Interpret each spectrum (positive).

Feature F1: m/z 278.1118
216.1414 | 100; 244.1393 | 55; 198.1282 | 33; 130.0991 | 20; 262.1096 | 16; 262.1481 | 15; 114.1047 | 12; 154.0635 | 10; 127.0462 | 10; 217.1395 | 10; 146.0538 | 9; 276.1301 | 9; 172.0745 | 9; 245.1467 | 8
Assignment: Unknown. Retention time: 126 s.

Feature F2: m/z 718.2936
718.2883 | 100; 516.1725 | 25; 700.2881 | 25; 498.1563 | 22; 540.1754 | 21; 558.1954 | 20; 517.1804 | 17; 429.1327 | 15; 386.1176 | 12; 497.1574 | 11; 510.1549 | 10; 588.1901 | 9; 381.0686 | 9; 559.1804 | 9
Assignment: Losses from the precursor: H2O to 700.2881. Candidate ion formulas, none certain: C32H48NO17+ (score 0.38, explains 91%). Retention time: 151 s.

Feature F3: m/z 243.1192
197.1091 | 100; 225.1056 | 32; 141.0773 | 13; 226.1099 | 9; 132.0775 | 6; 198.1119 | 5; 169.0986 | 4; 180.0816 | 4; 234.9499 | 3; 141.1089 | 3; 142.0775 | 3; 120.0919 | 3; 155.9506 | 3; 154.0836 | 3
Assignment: Candidate ion formulas, none certain: C11H19N2O2S+ (score 0.20, explains 49%). Retention time: 390 s.

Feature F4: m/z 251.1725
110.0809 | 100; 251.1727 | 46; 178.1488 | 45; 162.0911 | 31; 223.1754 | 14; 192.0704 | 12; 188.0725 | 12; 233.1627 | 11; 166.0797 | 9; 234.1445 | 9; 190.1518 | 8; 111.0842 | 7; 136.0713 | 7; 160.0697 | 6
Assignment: Losses from the precursor: H2O to 233.1627, CO to 223.1754. Retention time: 492 s.

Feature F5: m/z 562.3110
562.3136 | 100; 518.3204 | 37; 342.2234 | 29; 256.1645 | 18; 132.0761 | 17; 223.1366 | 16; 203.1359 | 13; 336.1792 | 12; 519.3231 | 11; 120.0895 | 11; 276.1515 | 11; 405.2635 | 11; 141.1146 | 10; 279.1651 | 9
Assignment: Losses from the precursor: CO2 to 518.3204. Retention time: 505 s.

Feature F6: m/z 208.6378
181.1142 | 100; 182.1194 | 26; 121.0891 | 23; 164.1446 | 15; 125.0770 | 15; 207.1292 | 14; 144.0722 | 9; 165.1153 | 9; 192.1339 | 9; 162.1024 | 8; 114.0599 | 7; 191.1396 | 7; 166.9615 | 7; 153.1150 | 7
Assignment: No annotation. Retention time: 505 s.

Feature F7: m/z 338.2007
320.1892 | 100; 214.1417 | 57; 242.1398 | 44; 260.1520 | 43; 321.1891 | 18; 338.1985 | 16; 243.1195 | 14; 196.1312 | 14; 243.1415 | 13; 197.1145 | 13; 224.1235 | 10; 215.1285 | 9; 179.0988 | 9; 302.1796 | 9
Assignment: Losses from the precursor: H2O to 320.1892, C6H6 to 260.1520. Retention time: 527 s.

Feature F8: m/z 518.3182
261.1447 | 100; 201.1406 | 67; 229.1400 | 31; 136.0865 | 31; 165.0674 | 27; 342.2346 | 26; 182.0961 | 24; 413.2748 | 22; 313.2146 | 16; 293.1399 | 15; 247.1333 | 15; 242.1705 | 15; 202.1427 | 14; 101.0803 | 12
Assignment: By mass alone: 101.0803 C3H9N4+. Retention time: 540 s.

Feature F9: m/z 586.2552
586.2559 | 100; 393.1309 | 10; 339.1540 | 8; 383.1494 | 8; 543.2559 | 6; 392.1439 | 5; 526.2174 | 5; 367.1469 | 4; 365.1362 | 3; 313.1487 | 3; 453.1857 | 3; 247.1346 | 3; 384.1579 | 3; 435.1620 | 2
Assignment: Candidate ion formulas, none certain: C33H36N3O7+ (score 0.20, explains 90%). Retention time: 542 s.

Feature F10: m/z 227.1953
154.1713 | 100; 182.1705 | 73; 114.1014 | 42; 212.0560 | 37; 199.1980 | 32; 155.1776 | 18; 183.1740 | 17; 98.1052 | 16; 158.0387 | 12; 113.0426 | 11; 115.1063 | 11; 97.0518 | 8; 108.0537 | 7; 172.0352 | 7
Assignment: No confident match or formula. Retention time: 581 s.

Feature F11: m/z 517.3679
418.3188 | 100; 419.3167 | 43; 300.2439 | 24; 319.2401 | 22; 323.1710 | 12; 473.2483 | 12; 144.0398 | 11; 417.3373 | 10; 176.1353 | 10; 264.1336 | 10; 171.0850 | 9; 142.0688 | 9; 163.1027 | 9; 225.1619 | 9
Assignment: Candidate ion formulas, none certain: C27H53N2O5S+ (score 0.11, explains 87%). Retention time: 605 s.

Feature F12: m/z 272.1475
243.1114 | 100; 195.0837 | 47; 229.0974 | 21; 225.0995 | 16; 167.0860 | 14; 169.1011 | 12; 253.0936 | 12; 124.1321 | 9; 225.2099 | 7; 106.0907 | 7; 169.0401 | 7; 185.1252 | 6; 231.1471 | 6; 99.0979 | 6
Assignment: Best ion formula, uncertain: C13H22NO5+. This scan alone may not settle the call. (p = 0.83). Retention time: 618 s.

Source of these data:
Study organism: Colostethus panamansis
Instrument: maXis
Study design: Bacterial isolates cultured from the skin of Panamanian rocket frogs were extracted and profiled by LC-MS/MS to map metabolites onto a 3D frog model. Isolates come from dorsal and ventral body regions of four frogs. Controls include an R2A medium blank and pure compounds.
Extract: ethyl acetate
Medium: R2A broth
Setting: dorsal skin
Dataset: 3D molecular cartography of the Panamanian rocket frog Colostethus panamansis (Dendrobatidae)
